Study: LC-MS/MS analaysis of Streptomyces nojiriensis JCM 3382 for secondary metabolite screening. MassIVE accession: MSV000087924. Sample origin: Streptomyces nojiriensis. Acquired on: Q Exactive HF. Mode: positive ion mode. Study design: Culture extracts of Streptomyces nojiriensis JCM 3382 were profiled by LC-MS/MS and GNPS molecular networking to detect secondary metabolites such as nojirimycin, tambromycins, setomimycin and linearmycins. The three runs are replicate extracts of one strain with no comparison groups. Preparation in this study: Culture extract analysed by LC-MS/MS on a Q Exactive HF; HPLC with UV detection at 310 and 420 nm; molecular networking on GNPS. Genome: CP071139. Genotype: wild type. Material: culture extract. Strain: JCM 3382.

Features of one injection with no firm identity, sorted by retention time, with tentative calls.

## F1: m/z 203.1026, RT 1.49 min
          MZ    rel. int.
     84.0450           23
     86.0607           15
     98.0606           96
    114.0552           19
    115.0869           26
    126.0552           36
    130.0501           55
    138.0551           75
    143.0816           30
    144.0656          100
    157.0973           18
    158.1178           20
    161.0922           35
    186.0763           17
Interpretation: Likely formula C8H14N2O4 ([M+H]+, ion C8H15N2O4+).
Peaks: 84.0450 C4H6NO+ (loss of C4H9NO3); 86.0607 C4H8NO+ (loss of C4H7NO3); 98.0606 C5H8NO+ (loss of C3H7NO3); 114.0552 C5H8NO2+ (loss of C3H7NO2); 115.0869 C5H11N2O+ (loss of C3H4O3); 126.0552 C6H8NO2+ (loss of C2H7NO2); 130.0501 C5H8NO3+ (loss of C3H7NO); 138.0551 C7H8NO2+ (loss of CH7NO2); 143.0816 C6H11N2O2+ (loss of C2H4O2); 144.0656 C6H10NO3+ (loss of C2H5NO); 157.0973 C7H13N2O2+ (loss of CH2O2); 161.0922 C6H13N2O3+ (loss of C2H2O); 186.0763 C8H12NO4+ (loss of NH3)

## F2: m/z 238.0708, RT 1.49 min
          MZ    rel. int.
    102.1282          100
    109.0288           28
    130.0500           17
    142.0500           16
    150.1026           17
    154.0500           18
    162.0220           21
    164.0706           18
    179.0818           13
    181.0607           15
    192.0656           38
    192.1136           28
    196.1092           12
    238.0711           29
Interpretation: Best ion formula, uncertain: C11H12NO5+. This spectrum alone may not be enough to confirm it. Much of the strong signal is not assigned to this ion.

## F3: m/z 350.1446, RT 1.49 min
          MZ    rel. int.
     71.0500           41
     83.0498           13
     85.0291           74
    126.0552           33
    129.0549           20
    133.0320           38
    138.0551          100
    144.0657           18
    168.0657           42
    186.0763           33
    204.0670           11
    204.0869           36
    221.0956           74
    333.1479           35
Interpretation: Likely formula C14H23NO9 ([M+H]+, ion C14H24NO9+). Class: Organooxygen compounds.
Peaks: 71.0500 C4H7O+; 83.0498 C5H7O+; 85.0291 C4H5O2+; 126.0552 C6H8NO2+; 129.0549 C6H9O3+; 138.0551 C7H8NO2+; 144.0657 C6H10NO3+; 168.0657 C8H10NO3+ (loss of C6H14O6); 186.0763 C8H12NO4+ (loss of C6H12O5); 204.0670 C11H10NO3+ (loss of C3H14O6); 204.0869 C8H14NO5+ (loss of C6H10O4)
Structure candidates for C14H25NO10 [M+H-H2O]+, most likely first: CC(=O)NC1C(O)OC(CO)C(O)C1OC1OC(C)C(O)C(O)C1O: 14%; beta-Fucp-(1->6)-GlcNAc, CC(=O)NC1C(O)OC(COC2OC(C)C(O)C(O)C2O)C(O)C1O: 4%; none of these: 82%
